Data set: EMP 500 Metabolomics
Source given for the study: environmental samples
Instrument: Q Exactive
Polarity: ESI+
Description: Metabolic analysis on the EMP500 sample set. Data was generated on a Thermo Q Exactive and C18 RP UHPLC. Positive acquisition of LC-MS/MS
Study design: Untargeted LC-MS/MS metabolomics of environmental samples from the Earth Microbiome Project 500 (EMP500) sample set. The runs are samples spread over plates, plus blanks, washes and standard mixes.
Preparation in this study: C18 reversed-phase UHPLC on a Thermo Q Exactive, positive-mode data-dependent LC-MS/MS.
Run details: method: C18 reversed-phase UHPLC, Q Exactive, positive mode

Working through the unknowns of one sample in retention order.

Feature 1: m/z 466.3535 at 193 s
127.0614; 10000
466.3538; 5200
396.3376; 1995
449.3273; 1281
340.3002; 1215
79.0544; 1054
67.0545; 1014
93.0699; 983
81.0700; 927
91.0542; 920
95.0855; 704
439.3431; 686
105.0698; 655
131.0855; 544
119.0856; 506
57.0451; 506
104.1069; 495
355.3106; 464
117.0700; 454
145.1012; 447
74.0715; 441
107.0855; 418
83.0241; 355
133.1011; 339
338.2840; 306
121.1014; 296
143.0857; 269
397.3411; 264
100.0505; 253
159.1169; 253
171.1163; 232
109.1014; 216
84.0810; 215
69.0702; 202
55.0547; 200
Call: Tentative composition C28H44N5O+.
Annotated peaks: m/z 466.3538 C28H44N5O+ (precursor) | m/z 449.3273 C28H41N4O+ loss of NH3 | m/z 439.3431 C27H43N4O+ loss of HCN | m/z 396.3376 C26H42N3+ loss of C2H2N2O | m/z 355.3106 C24H39N2+ | m/z 340.3002 C24H38N+ | m/z 145.1012 C11H13+ | m/z 131.0855 C10H11+ | m/z 127.0614 C4H7N4O+ | m/z 119.0856 C9H11+ | m/z 117.0700 C9H9+ | m/z 107.0855 C8H11+ | m/z 105.0698 C8H9+ | m/z 104.1069 C5H14NO+ | m/z 95.0855 C7H11+ | m/z 93.0699 C7H9+ | m/z 91.0542 C7H7+ | m/z 81.0700 C6H9+ | m/z 79.0544 C6H7+ | m/z 67.0545 C5H7+ | m/z 57.0451 C2H5N2+

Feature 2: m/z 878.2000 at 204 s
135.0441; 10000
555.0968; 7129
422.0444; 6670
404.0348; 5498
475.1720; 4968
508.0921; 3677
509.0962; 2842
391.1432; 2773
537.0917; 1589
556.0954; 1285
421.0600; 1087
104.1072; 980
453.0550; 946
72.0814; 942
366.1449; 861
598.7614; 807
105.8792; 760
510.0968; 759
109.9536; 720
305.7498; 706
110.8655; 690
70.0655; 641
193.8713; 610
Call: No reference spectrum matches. No formula scored well. Fragments with one fitting formula: 104.1072 C5H14NO+, 72.0814 C4H10N+, 70.0655 C4H8N+.

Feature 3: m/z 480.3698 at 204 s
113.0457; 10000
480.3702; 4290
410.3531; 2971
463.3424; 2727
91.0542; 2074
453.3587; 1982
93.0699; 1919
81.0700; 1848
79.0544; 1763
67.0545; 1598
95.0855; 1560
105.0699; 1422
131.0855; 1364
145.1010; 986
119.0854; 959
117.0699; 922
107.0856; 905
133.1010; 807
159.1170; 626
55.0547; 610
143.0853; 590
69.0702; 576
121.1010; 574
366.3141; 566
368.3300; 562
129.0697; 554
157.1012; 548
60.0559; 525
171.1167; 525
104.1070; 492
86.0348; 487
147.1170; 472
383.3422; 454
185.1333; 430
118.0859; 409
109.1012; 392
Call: C29H46N5O+; most likely C29H45N5O as [M+H]+. No structure assigned.
Annotated peaks: m/z 480.3702 C29H46N5O+ (precursor) | m/z 463.3424 C29H43N4O+ loss of NH3 | m/z 453.3587 C28H45N4O+ loss of HCN | m/z 410.3531 C27H44N3+ loss of C2H2N2O | m/z 383.3422 C26H43N2+ loss of C3H3N3O | m/z 368.3300 C26H42N+ | m/z 366.3141 C26H40N+ | m/z 185.1333 C14H17+ | m/z 171.1167 C13H15+ | m/z 159.1170 C12H15+ | m/z 157.1012 C12H13+ | m/z 147.1170 C11H15+ | m/z 145.1010 C11H13+ | m/z 143.0853 C11H11+ | m/z 133.1010 C10H13+ | m/z 131.0855 C10H11+ | m/z 129.0697 C10H9+ | m/z 121.1010 C9H13+ | m/z 119.0854 C9H11+ | m/z 117.0699 C9H9+ | m/z 107.0856 C8H11+ | m/z 105.0699 C8H9+ | m/z 104.1070 C5H14NO+ | m/z 95.0855 C7H11+ | m/z 93.0699 C7H9+ | m/z 91.0542 C7H7+ | m/z 81.0700 C6H9+ | m/z 79.0544 C6H7+ | m/z 69.0702 C5H9+ | m/z 67.0545 C5H7+ | m/z 55.0547 C4H7+

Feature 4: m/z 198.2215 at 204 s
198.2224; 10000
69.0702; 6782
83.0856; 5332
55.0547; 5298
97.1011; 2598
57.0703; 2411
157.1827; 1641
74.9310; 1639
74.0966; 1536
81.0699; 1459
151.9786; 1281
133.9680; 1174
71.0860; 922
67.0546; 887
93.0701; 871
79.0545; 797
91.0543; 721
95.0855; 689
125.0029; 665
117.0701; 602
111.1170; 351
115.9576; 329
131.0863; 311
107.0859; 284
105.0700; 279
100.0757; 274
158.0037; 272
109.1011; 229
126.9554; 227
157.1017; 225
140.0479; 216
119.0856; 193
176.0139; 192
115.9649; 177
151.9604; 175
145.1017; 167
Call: C13H28N+; most likely C13H27N as [M+H]+. No structure assigned.
Annotated peaks: m/z 198.2224 C13H28N+ (precursor) | m/z 111.1170 C8H15+ loss of C5H13N | m/z 97.1011 C7H13+ | m/z 95.0855 C7H11+ | m/z 83.0856 C6H11+ | m/z 81.0699 C6H9+ | m/z 74.0966 C4H12N+ | m/z 71.0860 C5H11+ | m/z 69.0702 C5H9+ | m/z 67.0546 C5H7+ | m/z 57.0703 C4H9+ | m/z 55.0547 C4H7+

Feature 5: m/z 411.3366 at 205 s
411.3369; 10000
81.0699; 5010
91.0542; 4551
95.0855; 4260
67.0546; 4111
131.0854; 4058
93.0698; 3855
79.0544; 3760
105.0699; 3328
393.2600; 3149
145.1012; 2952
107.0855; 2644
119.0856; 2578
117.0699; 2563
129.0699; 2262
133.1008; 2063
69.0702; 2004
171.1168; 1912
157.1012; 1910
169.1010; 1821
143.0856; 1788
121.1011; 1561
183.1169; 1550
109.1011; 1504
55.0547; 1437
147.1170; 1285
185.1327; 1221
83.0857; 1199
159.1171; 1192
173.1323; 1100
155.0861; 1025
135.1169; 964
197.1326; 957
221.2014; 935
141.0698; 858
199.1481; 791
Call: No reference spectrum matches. Ranked ion formulas (unconfirmed): C27H43N2O+ (95% of fragment height). The first would be C27H42N2O as [M+H]+. If C27H43N2O+: peaks explained: 221.2014 C14H25N2+, 199.1481 C15H19+, 197.1326 C15H17+, 185.1327 C14H17+, 183.1169 C14H15+, 173.1323 C13H17+, 171.1168 C13H15+, 169.1010 C13H13+, 159.1171 C12H15+, 157.1012 C12H13+, 155.0861 C12H11+, 147.1170 C11H15+, 145.1012 C11H13+, 143.0856 C11H11+, 141.0698 C11H9+, 135.1169 C10H15+, 133.1008 C10H13+, 131.0854 C10H11+, 129.0699 C10H9+, 121.1011 C9H13+, 119.0856 C9H11+, 117.0699 C9H9+, 109.1011 C8H13+, 107.0855 C8H11+, 105.0699 C8H9+, 95.0855 C7H11+, 93.0698 C7H9+, 91.0542 C7H7+, 83.0857 C6H11+, 81.0699 C6H9+, 79.0544 C6H7+, 69.0702 C5H9+, 67.0546 C5H7+, 55.0547 C4H7+.

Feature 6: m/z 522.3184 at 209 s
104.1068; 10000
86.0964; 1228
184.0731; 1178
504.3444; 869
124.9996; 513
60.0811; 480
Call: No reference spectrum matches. Ranked ion formulas (unconfirmed): C25H49NO8P+ (84% of fragment height). The first would be C25H48NO8P as [M+H]+. If C25H49NO8P+: assigned ions: 184.0731 C5H15NO4P+, 124.9996 C2H6O4P+, 104.1068 C5H14NO+, 86.0964 C5H12N+, 60.0811 C3H10N+.

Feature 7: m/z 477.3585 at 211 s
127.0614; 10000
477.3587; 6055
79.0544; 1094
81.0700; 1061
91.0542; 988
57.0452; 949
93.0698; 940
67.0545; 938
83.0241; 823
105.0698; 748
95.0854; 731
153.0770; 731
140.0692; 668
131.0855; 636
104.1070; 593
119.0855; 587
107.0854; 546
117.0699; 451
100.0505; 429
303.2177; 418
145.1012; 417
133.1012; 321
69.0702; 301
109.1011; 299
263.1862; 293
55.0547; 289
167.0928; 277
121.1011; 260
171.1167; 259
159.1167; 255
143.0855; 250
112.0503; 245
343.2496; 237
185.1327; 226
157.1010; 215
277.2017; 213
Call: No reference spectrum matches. Ranked ion formulas (unconfirmed): C30H45N4O+ (100% of fragment height). Fragments with one fitting formula: 153.0770 C6H9N4O+, 131.0855 C10H11+, 119.0855 C9H11+, 107.0854 C8H11+, 105.0698 C8H9+, 104.1070 C5H14NO+, 95.0854 C7H11+, 93.0698 C7H9+, 91.0542 C7H7+, 83.0241 C3H3N2O+, 81.0700 C6H9+, 79.0544 C6H7+, 67.0545 C5H7+, 57.0452 C2H5N2+.

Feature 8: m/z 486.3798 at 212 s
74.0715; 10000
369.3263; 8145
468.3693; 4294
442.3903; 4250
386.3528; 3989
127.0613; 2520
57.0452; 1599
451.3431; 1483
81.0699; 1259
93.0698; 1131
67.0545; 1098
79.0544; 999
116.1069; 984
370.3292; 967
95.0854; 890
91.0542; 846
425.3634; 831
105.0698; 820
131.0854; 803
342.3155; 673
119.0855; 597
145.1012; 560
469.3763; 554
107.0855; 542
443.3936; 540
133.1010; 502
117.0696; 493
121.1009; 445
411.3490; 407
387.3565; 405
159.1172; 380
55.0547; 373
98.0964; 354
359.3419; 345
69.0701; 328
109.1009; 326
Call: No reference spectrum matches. Ranked ion formulas (unconfirmed): C28H48N5O2+ (100% of fragment height). The first would be C28H47N5O2 as [M+H]+. If C28H48N5O2+: main product ions: 468.3693 C28H46N5O+, 451.3431 C28H43N4O+, 442.3903 C27H48N5+, 425.3634 C27H45N4+, 411.3490 C26H43N4+, 386.3528 C25H44N3+, 369.3263 C25H41N2+, 342.3155 C24H40N+, 145.1012 C11H13+, 133.1010 C10H13+, 131.0854 C10H11+, 127.0613 C4H7N4O+, 121.1009 C9H13+, 119.0855 C9H11+, 117.0696 C9H9+, 116.1069 C6H14NO+, 107.0855 C8H11+, 105.0698 C8H9+, 95.0854 C7H11+, 93.0698 C7H9+, 91.0542 C7H7+, 81.0699 C6H9+, 79.0544 C6H7+, 67.0545 C5H7+, 57.0452 C2H5N2+. Mass differences fit H2O to 468.3693, H2O + NH3 to 451.3431, CO2 to 442.3903.

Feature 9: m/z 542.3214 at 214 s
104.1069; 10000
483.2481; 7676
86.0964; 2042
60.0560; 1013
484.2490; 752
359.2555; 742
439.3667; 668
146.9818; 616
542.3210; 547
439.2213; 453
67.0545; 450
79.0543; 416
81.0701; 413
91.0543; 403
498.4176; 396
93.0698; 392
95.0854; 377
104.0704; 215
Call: C26H50NNaO7P+; most likely C26H50NO7P as [M+Na]+. No structure assigned. Likely class: Glycerophospholipids.
Annotated peaks: m/z 542.3210 C26H50NNaO7P+ (precursor) | m/z 483.2481 C23H41NaO7P+ loss of C3H9N | m/z 439.2213 C21H37NaO6P+ | m/z 359.2555 C21H36NaO3+ | m/z 146.9818 C2H5NaO4P+ | m/z 104.1069 C5H14NO+ | m/z 91.0543 C7H7+ | m/z 86.0964 C5H12N+ | m/z 81.0701 C6H9+ | m/z 79.0543 C6H7+ | m/z 67.0545 C5H7+

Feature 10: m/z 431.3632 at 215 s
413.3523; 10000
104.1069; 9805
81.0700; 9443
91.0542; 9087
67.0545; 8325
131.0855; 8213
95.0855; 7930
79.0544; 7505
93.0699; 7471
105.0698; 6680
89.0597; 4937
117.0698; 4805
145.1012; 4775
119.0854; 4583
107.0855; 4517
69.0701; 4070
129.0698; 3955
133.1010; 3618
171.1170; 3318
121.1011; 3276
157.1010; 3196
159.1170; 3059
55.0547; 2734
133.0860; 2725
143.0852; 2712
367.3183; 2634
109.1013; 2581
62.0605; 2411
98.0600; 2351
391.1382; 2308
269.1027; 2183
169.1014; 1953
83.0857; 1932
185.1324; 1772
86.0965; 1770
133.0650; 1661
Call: Tentative composition C27H47N2O2+.
Annotated peaks: m/z 413.3523 C27H45N2O+ loss of H2O | m/z 185.1324 C14H17+ | m/z 171.1170 C13H15+ | m/z 169.1014 C13H13+ | m/z 159.1170 C12H15+ | m/z 157.1010 C12H13+ | m/z 145.1012 C11H13+ | m/z 143.0852 C11H11+ | m/z 133.1010 C10H13+ | m/z 133.0650 C9H9O+ | m/z 131.0855 C10H11+ | m/z 129.0698 C10H9+ | m/z 121.1011 C9H13+ | m/z 119.0854 C9H11+ | m/z 117.0698 C9H9+ | m/z 109.1013 C8H13+ | m/z 107.0855 C8H11+ | m/z 105.0698 C8H9+ | m/z 104.1069 C5H14NO+ | m/z 98.0600 C5H8NO+ | m/z 95.0855 C7H11+ | m/z 93.0699 C7H9+ | m/z 91.0542 C7H7+ | m/z 86.0965 C5H12N+ | m/z 83.0857 C6H11+ | m/z 81.0700 C6H9+ | m/z 79.0544 C6H7+ | m/z 69.0701 C5H9+ | m/z 67.0545 C5H7+ | m/z 62.0605 C2H8NO+ | m/z 55.0547 C4H7+

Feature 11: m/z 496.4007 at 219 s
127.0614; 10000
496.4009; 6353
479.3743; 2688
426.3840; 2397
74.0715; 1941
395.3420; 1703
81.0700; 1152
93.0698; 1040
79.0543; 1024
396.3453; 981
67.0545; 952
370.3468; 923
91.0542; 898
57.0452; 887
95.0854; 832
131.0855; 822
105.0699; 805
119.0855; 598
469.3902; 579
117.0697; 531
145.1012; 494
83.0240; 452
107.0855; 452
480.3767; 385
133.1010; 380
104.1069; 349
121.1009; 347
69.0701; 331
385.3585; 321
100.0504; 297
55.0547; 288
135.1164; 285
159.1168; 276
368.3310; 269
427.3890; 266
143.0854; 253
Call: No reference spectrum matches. Ranked ion formulas (unconfirmed): C30H50N5O+ (96% of fragment height). Mass differences fit NH3 to 479.3743. Fragments with one fitting formula: 131.0855 C10H11+, 119.0855 C9H11+, 117.0697 C9H9+, 105.0699 C8H9+, 95.0854 C7H11+, 93.0698 C7H9+, 91.0542 C7H7+, 81.0700 C6H9+, 79.0543 C6H7+, 74.0715 C2H8N3+, 67.0545 C5H7+, 57.0452 C2H5N2+.

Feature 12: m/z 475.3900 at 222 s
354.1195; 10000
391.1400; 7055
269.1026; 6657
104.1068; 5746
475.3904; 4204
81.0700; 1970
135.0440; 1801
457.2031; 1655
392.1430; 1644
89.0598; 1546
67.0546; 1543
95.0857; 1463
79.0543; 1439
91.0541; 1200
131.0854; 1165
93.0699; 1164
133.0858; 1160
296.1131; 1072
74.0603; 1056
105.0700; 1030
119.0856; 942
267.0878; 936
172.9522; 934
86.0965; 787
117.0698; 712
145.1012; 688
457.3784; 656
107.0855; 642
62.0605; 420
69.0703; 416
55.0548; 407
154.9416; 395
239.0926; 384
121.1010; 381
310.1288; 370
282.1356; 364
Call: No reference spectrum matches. No formula scored well. Fragments with one fitting formula: 145.1012 C11H13+, 131.0854 C10H11+, 119.0856 C9H11+, 117.0698 C9H9+, 107.0855 C8H11+, 105.0700 C8H9+, 104.1068 C5H14NO+, 95.0857 C7H11+, 93.0699 C7H9+, 91.0541 C7H7+, 89.0598 C4H9O2+, 86.0965 C5H12N+, 81.0700 C6H9+, 79.0543 C6H7+, 74.0603 C3H8NO+, 67.0546 C5H7+.

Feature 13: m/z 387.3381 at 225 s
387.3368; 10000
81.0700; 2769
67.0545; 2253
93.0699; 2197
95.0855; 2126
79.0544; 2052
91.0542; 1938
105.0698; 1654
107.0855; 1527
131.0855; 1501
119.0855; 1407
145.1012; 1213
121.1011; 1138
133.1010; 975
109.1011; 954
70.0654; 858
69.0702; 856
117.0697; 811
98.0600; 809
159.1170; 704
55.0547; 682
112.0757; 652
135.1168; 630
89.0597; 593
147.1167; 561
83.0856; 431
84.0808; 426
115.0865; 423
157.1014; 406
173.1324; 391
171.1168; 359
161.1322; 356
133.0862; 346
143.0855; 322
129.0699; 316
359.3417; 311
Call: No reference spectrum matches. No formula scored well. Fragments with one fitting formula: 173.1324 C13H17+, 171.1168 C13H15+, 161.1322 C12H17+, 159.1170 C12H15+, 157.1014 C12H13+, 147.1167 C11H15+, 145.1012 C11H13+, 143.0855 C11H11+, 135.1168 C10H15+, 133.1010 C10H13+, 133.0862 C6H13O3+, 131.0855 C10H11+, 129.0699 C10H9+, 121.1011 C9H13+, 119.0855 C9H11+, 117.0697 C9H9+, 115.0865 C5H11N2O+, 112.0757 C6H10NO+, 109.1011 C8H13+, 107.0855 C8H11+, 105.0698 C8H9+, 98.0600 C5H8NO+, 95.0855 C7H11+, 93.0699 C7H9+, 91.0542 C7H7+, 89.0597 C4H9O2+, 84.0808 C5H10N+, 83.0856 C6H11+, 81.0700 C6H9+, 79.0544 C6H7+, 70.0654 C4H8N+, 69.0702 C5H9+, 67.0545 C5H7+, 55.0547 C4H7+.

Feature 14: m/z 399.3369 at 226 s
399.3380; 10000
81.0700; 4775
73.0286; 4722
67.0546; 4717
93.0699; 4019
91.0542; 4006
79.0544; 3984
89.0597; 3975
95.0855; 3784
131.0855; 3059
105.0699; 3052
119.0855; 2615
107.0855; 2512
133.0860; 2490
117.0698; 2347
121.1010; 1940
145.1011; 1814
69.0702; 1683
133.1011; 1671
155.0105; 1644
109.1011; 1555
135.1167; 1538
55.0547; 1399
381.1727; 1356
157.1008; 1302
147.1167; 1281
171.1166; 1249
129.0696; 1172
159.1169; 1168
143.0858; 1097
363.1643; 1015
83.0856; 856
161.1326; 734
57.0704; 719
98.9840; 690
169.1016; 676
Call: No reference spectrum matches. No formula scored well. Fragments with one fitting formula: 171.1166 C13H15+, 169.1016 C13H13+, 161.1326 C12H17+, 159.1169 C12H15+, 157.1008 C12H13+, 147.1167 C11H15+, 145.1011 C11H13+, 143.0858 C11H11+, 135.1167 C10H15+, 133.1011 C10H13+, 133.0860 C6H13O3+, 131.0855 C10H11+, 129.0696 C10H9+, 121.1010 C9H13+, 119.0855 C9H11+, 117.0698 C9H9+, 109.1011 C8H13+, 107.0855 C8H11+, 105.0699 C8H9+, 95.0855 C7H11+, 93.0699 C7H9+, 91.0542 C7H7+, 89.0597 C4H9O2+, 83.0856 C6H11+, 81.0700 C6H9+, 79.0544 C6H7+, 73.0286 C3H5O2+, 69.0702 C5H9+, 67.0546 C5H7+, 57.0704 C4H9+, 55.0547 C4H7+.

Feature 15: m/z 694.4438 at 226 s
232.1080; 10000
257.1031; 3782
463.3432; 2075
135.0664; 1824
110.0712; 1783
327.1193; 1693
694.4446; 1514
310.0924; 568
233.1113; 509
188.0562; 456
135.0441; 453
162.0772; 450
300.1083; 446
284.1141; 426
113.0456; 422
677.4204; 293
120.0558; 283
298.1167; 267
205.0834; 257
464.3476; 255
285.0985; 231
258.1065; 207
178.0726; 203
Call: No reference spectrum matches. No formula scored well. Fragments with one fitting formula: 135.0664 C6H7N4+, 110.0712 C5H8N3+.

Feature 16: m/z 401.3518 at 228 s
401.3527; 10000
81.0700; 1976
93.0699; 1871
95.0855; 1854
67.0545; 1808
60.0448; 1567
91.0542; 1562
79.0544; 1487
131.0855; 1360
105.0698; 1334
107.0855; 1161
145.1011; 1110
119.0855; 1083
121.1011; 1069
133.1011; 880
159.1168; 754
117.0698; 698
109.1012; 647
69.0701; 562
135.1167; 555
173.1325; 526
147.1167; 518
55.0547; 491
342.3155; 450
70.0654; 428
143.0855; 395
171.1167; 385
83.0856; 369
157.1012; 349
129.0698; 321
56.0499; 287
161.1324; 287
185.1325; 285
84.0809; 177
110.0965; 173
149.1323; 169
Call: C26H45N2O+; most likely C26H44N2O as [M+H]+. No structure assigned.
Annotated peaks: m/z 401.3527 C26H45N2O+ (precursor) | m/z 342.3155 C24H40N+ loss of C2H5NO | m/z 185.1325 C14H17+ | m/z 173.1325 C13H17+ | m/z 171.1167 C13H15+ | m/z 161.1324 C12H17+ | m/z 159.1168 C12H15+ | m/z 157.1012 C12H13+ | m/z 149.1323 C11H17+ | m/z 147.1167 C11H15+ | m/z 145.1011 C11H13+ | m/z 143.0855 C11H11+ | m/z 135.1167 C10H15+ | m/z 133.1011 C10H13+ | m/z 131.0855 C10H11+ | m/z 129.0698 C10H9+ | m/z 121.1011 C9H13+ | m/z 119.0855 C9H11+ | m/z 117.0698 C9H9+ | m/z 110.0965 C7H12N+ | m/z 109.1012 C8H13+ | m/z 107.0855 C8H11+ | m/z 105.0698 C8H9+ | m/z 95.0855 C7H11+ | m/z 93.0699 C7H9+ | m/z 91.0542 C7H7+ | m/z 84.0809 C5H10N+ | m/z 83.0856 C6H11+ | m/z 81.0700 C6H9+ | m/z 79.0544 C6H7+ | m/z 70.0654 C4H8N+ | m/z 69.0701 C5H9+ | m/z 67.0545 C5H7+ | m/z 60.0448 C2H6NO+ | m/z 56.0499 C3H6N+ | m/z 55.0547 C4H7+
